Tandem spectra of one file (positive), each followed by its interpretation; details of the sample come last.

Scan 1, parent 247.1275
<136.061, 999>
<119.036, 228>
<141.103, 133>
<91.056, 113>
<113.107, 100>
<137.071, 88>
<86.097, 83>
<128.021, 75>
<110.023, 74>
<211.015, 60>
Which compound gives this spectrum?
Ranked ion formulas (unconfirmed): C10H19N2O5+, score 0.70. If right, neutral C10H18N2O5, [M+H]+. If C10H19N2O5+: main product ions: 137.071 C7H9N2O+, 136.061 C4H10NO4+, 113.107 C6H13N2+, 110.023 C5H4NO2+, 86.097 C5H12N+. RT 1.2 min.

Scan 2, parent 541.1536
<136.062, 999> C5H6N5+
<199.073, 113>
<209.057, 104>
<332.066, 103>
<182.079, 102>
<244.095, 98>
<112.051, 96> C4H6N3O+
<227.100, 83>
<216.101, 80>
<112.094, 77>
What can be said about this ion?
Tentative composition C19H26N8O9P+. (p = 0.59). RT 2.1 min.
Ranked candidates for C19H25N8O9P [M+H]+: dCpdA, N=c1ccn(C2CC(OP(=O)(O)OCC3OC(n4cnc5c(N)ncnc54)CC3O)C(CO)O2)c(O)n1: 40%; dApdC, Nc1ccn(C2CC(O)C(COP(=O)(O)OC3CC(n4cnc5c(N)ncnc54)OC3CO)O2)c(=O)n1: 5%; other: 55%

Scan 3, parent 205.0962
<143.073, 999> C10H9N+•
<115.055, 910> C9H7+ (loss of C2H6N2O2)
<91.054, 880> C7H7+
<118.067, 663>
<130.065, 632> C9H8N+ (loss of C2H5NO2)
<117.059, 580>
<144.079, 380>
<142.066, 345>
<132.083, 222>
<170.061, 205> C11H8NO+ (loss of H2O + NH3)
What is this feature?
The ion is C11H13N2O2+. Likely class: Indoles and derivatives. A better scan would help confirm this. (p = 0.90). RT 2.2 min.

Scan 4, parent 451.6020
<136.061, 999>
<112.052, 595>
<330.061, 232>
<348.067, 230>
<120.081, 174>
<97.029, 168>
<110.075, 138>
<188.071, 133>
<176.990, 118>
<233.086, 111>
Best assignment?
Low-mass fragments fit 120.081 C8H10N+. RT 2.4 min.

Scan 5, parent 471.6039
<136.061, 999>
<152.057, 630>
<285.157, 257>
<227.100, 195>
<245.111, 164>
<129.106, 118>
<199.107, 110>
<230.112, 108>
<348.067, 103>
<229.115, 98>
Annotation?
Not annotated. RT 2.4 min.

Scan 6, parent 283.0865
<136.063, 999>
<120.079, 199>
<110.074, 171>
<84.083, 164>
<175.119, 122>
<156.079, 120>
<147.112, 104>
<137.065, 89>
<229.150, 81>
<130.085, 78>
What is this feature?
Unknown. RT 2.4 min.

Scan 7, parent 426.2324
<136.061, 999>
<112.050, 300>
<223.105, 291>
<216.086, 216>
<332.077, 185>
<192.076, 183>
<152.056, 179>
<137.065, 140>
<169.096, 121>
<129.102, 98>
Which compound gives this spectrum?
Low-mass fragments fit 112.050 C4H6N3O+. RT 2.5 min.

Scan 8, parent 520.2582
<141.066, 999> C6H9N2O2+
<270.107, 763>
<102.056, 730>
<215.137, 428>
<159.076, 317> C6H11N2O3+
<197.127, 252>
<288.115, 239> C6H18N5O8+
<242.112, 237>
<131.082, 188> C5H11N2O2+
<86.097, 149> C5H12N+
What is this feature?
Likely formula C21H37N5O10 ([M+H]+, ion C21H38N5O10+). (p = 0.82). RT 2.5 min.

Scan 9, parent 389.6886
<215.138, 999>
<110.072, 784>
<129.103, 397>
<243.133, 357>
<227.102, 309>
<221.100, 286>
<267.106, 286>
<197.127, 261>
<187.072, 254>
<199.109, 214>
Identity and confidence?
Unassigned. RT 2.5 min.

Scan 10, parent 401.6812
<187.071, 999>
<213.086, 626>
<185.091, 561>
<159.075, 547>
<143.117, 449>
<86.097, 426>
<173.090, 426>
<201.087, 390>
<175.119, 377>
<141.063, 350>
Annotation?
No confident match or formula. RT 2.6 min.

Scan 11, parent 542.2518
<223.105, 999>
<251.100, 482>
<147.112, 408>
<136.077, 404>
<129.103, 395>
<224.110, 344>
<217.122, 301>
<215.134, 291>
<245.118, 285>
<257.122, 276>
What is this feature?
No confident match or formula. RT 2.7 min.

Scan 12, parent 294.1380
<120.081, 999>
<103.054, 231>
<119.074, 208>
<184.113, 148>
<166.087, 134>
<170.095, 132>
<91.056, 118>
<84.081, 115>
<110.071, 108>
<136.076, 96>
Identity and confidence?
Low-mass fragments fit 136.076 C8H10NO+, 120.081 C8H10N+, 110.071 C5H8N3+, 103.054 C8H7+, 84.081 C5H10N+. RT 2.7 min.

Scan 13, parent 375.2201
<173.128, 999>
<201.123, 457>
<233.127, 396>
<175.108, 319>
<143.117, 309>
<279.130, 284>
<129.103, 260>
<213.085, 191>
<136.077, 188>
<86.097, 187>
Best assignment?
Low-mass fragments fit 86.097 C5H12N+. RT 2.7 min.

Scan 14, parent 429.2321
<215.138, 999>
<227.099, 252> C5H15N4O6+
<169.132, 236>
<129.103, 224> C6H13N2O+
<187.107, 214> C8H15N2O3+
<199.104, 203> C4H15N4O5+
<127.054, 178> C10H7+
<185.089, 171>
<86.097, 148> C5H12N+
<171.080, 143> C12H11O+
Best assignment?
Tentative composition C19H33N4O7+. (p = 0.52). RT 2.7 min.

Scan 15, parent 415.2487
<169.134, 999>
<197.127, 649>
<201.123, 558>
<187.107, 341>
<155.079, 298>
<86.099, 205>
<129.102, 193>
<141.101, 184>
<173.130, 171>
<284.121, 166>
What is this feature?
Low-mass fragments fit 169.134 C9H17N2O+. RT 2.7 min.

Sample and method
Organism: Mus musculus
Instrument: maXis 4G
Study design: Mice were gavaged with vehicle or bile acids (glycocholic, taurocholic, a mix of novel phenylalanocholic, leucocholic and tyrosocholic acids, and PLT). Feces, blood and gut and liver tissues were sampled to follow bile acid metabolism and distribution.
Extract: methanol-water (7:3)
Treatment: vehicle
Material: jejunum
Data set: Bile acids gavage experiment
